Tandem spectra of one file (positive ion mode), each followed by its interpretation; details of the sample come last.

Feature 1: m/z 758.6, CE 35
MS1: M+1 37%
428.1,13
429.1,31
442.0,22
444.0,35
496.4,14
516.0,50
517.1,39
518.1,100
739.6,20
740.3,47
Tentative composition C42H81NO8P+. Eluted at 2175 s.

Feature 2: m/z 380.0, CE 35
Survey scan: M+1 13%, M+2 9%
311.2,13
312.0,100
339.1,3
Likely inorganic or metal-containing ion. This scan alone may not settle the call. Eluted at 2160 s.

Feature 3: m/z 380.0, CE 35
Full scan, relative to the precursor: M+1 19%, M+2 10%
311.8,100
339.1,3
Likely inorganic or metal-containing ion. This scan alone may not settle the call. Eluted at 2162 s.

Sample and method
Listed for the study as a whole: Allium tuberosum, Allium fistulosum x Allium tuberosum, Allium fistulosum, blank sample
Mass spectrometer: LTQ-FT (Thermo Fisher Scientific)
This injection: cultivar: Kinumidori; tissue: leaf; organism: Allium tuberosum
Study: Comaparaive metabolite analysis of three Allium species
